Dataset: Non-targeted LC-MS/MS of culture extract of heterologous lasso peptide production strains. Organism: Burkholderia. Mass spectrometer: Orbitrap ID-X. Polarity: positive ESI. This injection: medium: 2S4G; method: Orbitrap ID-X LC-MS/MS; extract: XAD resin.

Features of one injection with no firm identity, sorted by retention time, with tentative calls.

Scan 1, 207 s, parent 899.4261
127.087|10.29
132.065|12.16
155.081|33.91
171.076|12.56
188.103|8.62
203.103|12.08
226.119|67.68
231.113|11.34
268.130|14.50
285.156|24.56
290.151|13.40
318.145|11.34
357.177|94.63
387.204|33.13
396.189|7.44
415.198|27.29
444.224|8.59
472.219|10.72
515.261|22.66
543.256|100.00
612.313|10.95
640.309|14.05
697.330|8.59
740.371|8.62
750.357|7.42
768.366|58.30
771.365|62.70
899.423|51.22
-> Low-mass fragments fit 171.076 C7H11N2O3+, 132.065 C5H10NO3+. Formula: undetermined. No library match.

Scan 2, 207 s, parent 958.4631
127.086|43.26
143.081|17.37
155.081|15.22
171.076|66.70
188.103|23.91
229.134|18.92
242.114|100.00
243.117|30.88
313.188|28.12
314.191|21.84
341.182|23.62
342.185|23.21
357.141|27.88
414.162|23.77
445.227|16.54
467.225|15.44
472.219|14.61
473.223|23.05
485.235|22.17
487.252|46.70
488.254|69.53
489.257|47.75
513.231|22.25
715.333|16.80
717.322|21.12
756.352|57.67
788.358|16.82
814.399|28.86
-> Low-mass fragments fit 171.076 C7H11N2O3+, 143.081 C6H11N2O2+. Formula: undetermined. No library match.

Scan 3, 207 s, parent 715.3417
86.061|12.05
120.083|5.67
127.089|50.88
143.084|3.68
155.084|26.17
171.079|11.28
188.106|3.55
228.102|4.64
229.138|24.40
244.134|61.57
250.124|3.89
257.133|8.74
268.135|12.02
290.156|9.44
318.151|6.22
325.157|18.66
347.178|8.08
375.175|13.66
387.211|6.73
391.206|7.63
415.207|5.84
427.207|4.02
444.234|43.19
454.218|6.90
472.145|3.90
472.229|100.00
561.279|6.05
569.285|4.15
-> Ion C33H47N8O10+, likely [M+H]+ of C33H46N8O10; structure open. A better scan would help confirm this.
Fragment ions: 454.218 = C21H32N3O8+ | 325.157 = C8H21N8O6+ | 290.156 = C9H20N7O4+ | 244.134 = C15H18NO2+ | 228.102 = C14H14NO2+ | 171.079 = C10H9N3+•

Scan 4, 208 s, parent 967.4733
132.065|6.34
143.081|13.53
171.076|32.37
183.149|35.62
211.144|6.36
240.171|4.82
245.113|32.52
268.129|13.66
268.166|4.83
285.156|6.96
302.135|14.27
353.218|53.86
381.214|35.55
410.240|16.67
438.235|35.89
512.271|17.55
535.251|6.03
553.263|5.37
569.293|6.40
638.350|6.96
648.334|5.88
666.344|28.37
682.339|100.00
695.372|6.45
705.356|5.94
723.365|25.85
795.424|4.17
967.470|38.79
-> Low-mass fragments fit 171.076 C7H11N2O3+, 143.081 C6H11N2O2+, 132.065 C5H10NO3+. Formula: undetermined. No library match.

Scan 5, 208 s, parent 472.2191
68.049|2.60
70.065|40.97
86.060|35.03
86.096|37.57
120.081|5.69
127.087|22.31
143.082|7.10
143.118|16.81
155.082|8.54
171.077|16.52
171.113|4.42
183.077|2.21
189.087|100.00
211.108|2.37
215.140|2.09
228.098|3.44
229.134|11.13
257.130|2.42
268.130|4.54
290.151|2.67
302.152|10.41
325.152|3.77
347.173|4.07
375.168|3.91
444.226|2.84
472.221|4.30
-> Best ion formula, uncertain: C23H30N5O6+.
Fragment ions: 472.221 = C23H30N5O6+ (precursor) | 229.134 = C14H17N2O+ | 189.087 = C7H13N2O4+ | 171.113 = C8H15N2O2+ | 171.077 = C7H11N2O3+ | 143.118 = C7H15N2O+ | 143.082 = C6H11N2O2+ | 120.081 = C8H10N+ | 86.096 = C5H12N+ | 86.060 = C4H8NO+ | 70.065 = C4H8N+

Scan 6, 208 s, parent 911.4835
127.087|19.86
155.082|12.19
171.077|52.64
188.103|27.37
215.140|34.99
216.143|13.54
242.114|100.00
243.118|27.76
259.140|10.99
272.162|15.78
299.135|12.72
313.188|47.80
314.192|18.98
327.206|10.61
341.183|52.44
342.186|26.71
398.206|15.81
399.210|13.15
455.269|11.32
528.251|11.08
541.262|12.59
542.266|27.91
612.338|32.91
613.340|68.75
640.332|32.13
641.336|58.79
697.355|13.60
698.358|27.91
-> Low-mass fragments fit 171.077 C7H11N2O3+. Formula: undetermined. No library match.

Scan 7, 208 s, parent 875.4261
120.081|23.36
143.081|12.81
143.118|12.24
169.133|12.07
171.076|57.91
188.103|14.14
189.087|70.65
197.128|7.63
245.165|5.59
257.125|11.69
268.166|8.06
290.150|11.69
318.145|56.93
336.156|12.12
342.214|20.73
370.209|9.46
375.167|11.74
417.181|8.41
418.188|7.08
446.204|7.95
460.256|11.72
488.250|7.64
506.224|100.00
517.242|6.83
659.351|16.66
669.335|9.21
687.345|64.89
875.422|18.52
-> Low-mass fragments fit 171.076 C7H11N2O3+, 169.133 C9H17N2O+, 143.118 C7H15N2O+, 143.081 C6H11N2O2+, 120.081 C8H10N+. Possible markers: 120.081 (phenylalanine immonium). Formula: undetermined. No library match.

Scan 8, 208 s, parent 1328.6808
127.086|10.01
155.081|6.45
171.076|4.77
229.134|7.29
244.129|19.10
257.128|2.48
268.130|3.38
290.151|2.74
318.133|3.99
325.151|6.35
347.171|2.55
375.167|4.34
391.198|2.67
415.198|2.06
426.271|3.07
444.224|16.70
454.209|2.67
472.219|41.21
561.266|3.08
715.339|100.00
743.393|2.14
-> Formula: undetermined. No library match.
